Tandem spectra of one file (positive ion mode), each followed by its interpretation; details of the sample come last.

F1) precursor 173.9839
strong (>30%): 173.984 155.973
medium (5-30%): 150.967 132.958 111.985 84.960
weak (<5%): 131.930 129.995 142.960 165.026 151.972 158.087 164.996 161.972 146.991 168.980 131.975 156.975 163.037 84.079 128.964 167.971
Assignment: Likely inorganic or metal-containing ion. (p = 0.80). RT 1.3 min.

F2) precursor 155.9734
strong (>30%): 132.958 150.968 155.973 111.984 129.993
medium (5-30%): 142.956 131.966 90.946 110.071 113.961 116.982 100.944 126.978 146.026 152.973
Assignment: Likely inorganic or metal-containing ion. (p = 0.80). RT 1.3 min.

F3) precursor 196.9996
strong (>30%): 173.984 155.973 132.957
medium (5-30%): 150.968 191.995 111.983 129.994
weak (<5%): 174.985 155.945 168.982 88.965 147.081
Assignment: Likely inorganic or metal-containing ion. (p = 0.80). RT 1.3 min.

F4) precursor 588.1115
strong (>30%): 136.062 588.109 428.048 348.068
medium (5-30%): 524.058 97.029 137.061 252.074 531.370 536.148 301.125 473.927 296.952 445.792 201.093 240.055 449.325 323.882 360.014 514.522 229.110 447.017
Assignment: Peaks explained: 524.058 C15H20N5O12P2+, 447.017 C11H17N2O13P2+, 97.029 C5H5O2+. Best ion formula, uncertain: C17H28N5O14P2+. (p = 0.58). RT 1.5 min.
Structure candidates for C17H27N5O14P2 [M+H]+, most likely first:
  Nc1ncnc2c1ncn2C1OC(COP(=O)(O)CP(=O)(O)OC2OC(CO)C(O)C(O)C2O)C(O)C1O: 0.35
  CCOC1OC(COP(=O)(O)OP(=O)(O)OCC2OC(n3cnc4c(N)ncnc43)C(O)C2O)C(O)C1O: 0.12
  Nc1ncnc2c1ncn2C1OC(COP(=O)(O)OP(=O)(O)OC2CC(CO)C(O)C(O)C2O)C(O)C1O: 0.05
  other: 0.48

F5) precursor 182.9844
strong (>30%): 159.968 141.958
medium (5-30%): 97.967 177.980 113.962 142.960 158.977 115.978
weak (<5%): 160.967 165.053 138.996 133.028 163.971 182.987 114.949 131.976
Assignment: Likely inorganic or metal-containing ion. (p = 0.80). RT 1.5 min.

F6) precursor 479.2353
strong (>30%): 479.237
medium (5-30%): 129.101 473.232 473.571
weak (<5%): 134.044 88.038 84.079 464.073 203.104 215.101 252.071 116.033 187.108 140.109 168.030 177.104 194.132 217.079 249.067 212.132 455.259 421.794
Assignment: By mass alone: 116.033 C4H6NO3+. No confident formula. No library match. RT 1.6 min.

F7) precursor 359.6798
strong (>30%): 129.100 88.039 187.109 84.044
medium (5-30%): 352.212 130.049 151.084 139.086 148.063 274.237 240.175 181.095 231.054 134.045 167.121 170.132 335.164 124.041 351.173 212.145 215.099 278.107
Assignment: By mass alone: 130.049 C5H8NO3+, 88.039 C3H6NO2+, 84.044 C4H6NO+. No confident formula. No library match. RT 1.6 min.

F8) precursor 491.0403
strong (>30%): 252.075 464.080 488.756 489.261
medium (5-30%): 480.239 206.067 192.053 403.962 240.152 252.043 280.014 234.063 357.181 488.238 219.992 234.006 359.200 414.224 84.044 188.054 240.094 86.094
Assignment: By mass alone: 84.044 C4H6NO+. No confident formula. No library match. RT 1.6 min.

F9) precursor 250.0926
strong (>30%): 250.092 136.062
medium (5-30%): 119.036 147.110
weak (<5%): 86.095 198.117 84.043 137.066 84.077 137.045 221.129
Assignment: Composition C10H12N5O3+; not identified further. This scan alone may not settle the call. (p = 0.98). RT 1.6 min.
Structure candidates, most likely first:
  Adenosine, Nc1ncnc2c1ncn2C1OC(CO)C(O)C1O as [M+H-H2O]+: 0.30
  Nc1ncnc2c1ncn2C1OC(CO)=CC1O as [M+H]+: 0.06
  5-(6-aminopurin-9-yl)-3-hydroxyoxolane-2-carbaldehyde, Nc1ncnc2c1ncn2C1CC(O)C(C=O)O1 as [M+H]+: 0.04
  other: 0.60

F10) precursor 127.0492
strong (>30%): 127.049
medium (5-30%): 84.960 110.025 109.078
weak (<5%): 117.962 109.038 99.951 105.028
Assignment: Mass differences fit H2O to 109.038. Best ion formula, uncertain: C5H7N2O2+. The call may need more than this one scan. RT 1.6 min.

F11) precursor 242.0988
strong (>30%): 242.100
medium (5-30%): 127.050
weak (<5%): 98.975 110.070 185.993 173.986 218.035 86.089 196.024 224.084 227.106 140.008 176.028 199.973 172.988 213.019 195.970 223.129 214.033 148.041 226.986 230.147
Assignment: Composition C9H17NNaO5+; not identified further. This ion alone may not settle the call. RT 1.6 min.

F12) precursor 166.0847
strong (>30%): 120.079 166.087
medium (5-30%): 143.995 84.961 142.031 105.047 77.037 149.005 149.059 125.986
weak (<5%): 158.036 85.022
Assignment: Mass differences fit CH2O2 to 120.079. Best ion formula, uncertain: C9H12NO2+. This scan alone may not settle the call. RT 1.6 min.

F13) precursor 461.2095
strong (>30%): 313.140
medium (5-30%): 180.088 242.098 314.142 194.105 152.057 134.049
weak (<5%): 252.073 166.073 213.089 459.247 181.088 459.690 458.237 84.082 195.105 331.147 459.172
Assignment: Likely pantothenic acid, CC(C)(CO)C(O)C(=O)NCCC(=O)O (C9H17NO5, [2M+Na]+). Likely class: Organooxygen compounds. This ion alone may not settle the call. (p = 0.86). RT 1.7 min.

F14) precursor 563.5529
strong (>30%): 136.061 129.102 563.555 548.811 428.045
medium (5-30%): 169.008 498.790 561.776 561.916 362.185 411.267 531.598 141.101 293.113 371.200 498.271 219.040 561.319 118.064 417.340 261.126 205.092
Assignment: By mass alone: 129.102 C6H13N2O+. No confident formula. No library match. RT 1.7 min.

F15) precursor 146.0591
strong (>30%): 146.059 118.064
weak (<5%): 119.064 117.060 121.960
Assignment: Mass differences fit CO to 118.064. Best ion formula, uncertain: C9H8NO+. This scan alone may not settle the call. (p = 0.89). RT 1.8 min.

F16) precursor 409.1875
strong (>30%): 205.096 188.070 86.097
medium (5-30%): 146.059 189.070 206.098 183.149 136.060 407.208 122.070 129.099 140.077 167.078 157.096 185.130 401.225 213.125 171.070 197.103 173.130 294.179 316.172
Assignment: [2M+H]+ of C11H12N2O2; best candidate, uncertain: Tryptophan, NC(Cc1c[nH]c2ccccc12)C(=O)O. This ion alone may not settle the call. (p = 0.56). RT 1.8 min.

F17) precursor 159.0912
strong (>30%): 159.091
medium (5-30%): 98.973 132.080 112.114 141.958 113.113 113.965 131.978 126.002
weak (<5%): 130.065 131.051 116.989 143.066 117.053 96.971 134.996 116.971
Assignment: Mass differences fit HCN to 132.080. Composition C10H11N2+; not identified further. This scan alone may not settle the call. RT 1.8 min.

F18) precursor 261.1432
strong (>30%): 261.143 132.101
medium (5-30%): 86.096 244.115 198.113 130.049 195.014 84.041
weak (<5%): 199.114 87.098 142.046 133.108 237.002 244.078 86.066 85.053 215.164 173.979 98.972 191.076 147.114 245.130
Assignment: Mass differences fit NH3 to 244.115, C5H7NO3 to 132.101. Tentatively gamma-Glutamylleucine, CC(C)CC(NC(=O)CCC(N)C(=O)O)C(=O)O or a related isomer (C11H20N2O5, [M+H]+). This scan alone may not settle the call. (p = 0.54). RT 1.8 min.
Structure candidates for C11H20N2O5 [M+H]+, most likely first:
  gamma-Glutamylleucine, CC(C)CC(NC(=O)CCC(N)C(=O)O)C(=O)O: 0.39
  gamma-Glu-Ile, CCC(C)C(NC(=O)CCC(N)C(=O)O)C(=O)O: 0.24
  Glu-Leu, CC(C)CC(NC(=O)C(N)CCC(=O)O)C(=O)O: 0.06
  other: 0.31

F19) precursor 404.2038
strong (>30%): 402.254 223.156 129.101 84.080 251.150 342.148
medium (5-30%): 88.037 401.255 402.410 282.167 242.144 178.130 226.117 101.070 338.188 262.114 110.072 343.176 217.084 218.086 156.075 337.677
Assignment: By mass alone: 101.070 C4H9N2O+, 84.080 C5H10N+. No confident formula. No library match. RT 1.8 min.

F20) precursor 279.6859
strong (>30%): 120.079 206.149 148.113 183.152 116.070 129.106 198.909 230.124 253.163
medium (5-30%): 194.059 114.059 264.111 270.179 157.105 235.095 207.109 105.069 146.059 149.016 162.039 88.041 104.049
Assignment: No confident formula. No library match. RT 1.9 min.

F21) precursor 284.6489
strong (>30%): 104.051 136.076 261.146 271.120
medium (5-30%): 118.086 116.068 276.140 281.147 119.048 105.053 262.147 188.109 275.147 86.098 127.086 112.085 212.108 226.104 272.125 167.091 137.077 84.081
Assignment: By mass alone: 84.081 C5H10N+. No confident formula. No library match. RT 1.9 min.

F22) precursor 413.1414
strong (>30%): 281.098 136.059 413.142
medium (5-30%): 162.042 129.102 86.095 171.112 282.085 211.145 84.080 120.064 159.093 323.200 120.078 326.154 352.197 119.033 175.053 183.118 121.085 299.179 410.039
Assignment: Mass differences fit C5H8O4 to 281.098. Assigned ions: 136.059 C4H10NO4+, 129.102 C6H13N2O+, 86.095 C5H12N+. Likely N6-Threonylcarbamoyladenosine, CC(O)C(NC(=O)Nc1ncnc2c1ncn2C1OC(CO)C(O)C1O)C(=O)O or a close isomer (C15H20N6O8, [M+H]+). (p = 0.84). RT 1.9 min.
Structure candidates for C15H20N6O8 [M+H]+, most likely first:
  N6-Threonylcarbamoyladenosine, CC(O)C(NC(=O)Nc1ncnc2c1ncn2C1OC(CO)C(O)C1O)C(=O)O: 0.49
  CC(O)C(NC(=O)N(c1ncnc2nc[nH]c12)C1OC(CO)C(O)C1O)C(=O)O: 0.05
  CC(O)C(NC(=O)Nc1ncnc2nc[nH]c12)C(=O)OC1OC(CO)C(O)C1O: 0.03
  other: 0.43

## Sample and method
Organism or sample type: Mus musculus
MS platform: Bruker impact HD (Q-TOF)
Sample metadata: time: embryonic day 15.5
Data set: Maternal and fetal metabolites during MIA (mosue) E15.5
Tags: pregnancy, microbiome, fetomaternal, E15.5
